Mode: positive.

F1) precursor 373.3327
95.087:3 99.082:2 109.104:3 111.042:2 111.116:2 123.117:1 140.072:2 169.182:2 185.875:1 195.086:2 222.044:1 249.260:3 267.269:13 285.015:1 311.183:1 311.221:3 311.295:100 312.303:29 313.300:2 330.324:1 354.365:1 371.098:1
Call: [M+H]+ of C22H44O4; probably 2-(2-hydroxyethoxy)ethyl octadecanoate, CCCCCCCCCCCCCCCCCC(=O)OCCOCCO or a near isomer. Class: Fatty Acyls. Estimated probability 0.76. Retention time: 8.3 min.
Candidates for C22H44O4 [M+H]+, with the chance of each: 2-(2-hydroxyethoxy)ethyl octadecanoate, CCCCCCCCCCCCCCCCCC(=O)OCCOCCO, p=76%; 2-(2-hydroxyethoxy)ethyl 16-methylheptadecanoate, CC(C)CCCCCCCCCCCCCCC(=O)OCCOCCO, p=3%; none of these, p=21%
Annotated peaks: m/z 311.295 C20H39O2+; m/z 267.269 C18H35O+

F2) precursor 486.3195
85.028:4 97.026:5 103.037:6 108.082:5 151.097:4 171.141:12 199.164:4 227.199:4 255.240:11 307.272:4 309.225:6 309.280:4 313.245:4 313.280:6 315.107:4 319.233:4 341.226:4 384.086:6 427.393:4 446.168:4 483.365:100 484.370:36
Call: Tentative composition C27H45NNaO5+. Another ion of the same compound would help confirm this. Some main peaks are unassigned, so the spectrum may be mixed. Retention time: 8.3 min.

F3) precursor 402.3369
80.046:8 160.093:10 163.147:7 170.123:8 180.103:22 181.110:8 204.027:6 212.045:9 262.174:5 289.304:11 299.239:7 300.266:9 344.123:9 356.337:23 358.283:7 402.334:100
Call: Tentative composition C26H44NO2+. This scan alone may not settle the call. Retention time: 8.4 min.

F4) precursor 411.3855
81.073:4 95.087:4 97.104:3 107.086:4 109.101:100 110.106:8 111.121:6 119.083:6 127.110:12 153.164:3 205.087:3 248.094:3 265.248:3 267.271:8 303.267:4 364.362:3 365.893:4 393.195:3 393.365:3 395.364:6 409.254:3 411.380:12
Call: Tentative composition C26H51O3+. This scan alone may not settle the call. Estimated probability 0.90. Retention time: 8.4 min.
Candidates for C26H50O3 [M+H]+, with the chance of each: 4-(oxolan-2-yl)butan-2-yl octadecanoate, CCCCCCCCCCCCCCCCCC(=O)OC(C)CCC1CCCO1, p=11%; 6-(oxiran-2-yl)hexyl octadecanoate, CCCCCCCCCCCCCCCCCC(=O)OCCCCCCC1CO1, p=4%; none of these, p=85%
Annotated peaks: m/z 411.380 C26H51O3+ (precursor); m/z 109.101 C8H13+

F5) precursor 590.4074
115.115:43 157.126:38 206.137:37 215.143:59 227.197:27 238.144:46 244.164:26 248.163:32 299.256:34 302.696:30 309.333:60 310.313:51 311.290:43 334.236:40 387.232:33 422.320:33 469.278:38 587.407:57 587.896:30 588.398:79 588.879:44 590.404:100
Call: Not annotated. Retention time: 9.0 min.

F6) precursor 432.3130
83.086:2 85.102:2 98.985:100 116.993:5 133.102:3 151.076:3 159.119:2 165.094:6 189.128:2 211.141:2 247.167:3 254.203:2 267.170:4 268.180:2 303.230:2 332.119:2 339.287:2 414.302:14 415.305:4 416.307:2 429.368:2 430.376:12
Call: Tentative composition C26H42NO4+. This scan alone may not settle the call. Some main peaks are unassigned, so the spectrum may be mixed. Retention time: 9.5 min.

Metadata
Species: Homo sapiens
MS platform: maXis impact HD
Study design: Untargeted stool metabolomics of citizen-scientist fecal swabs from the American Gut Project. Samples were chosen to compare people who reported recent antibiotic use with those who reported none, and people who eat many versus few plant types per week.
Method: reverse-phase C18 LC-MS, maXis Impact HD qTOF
Material: stool (fecal swab)
Extract: 90% ethanol-water
Project: American Gut Phase 1 - Metabolomics
Tags: human, stool, fecal, metabolome
Accession: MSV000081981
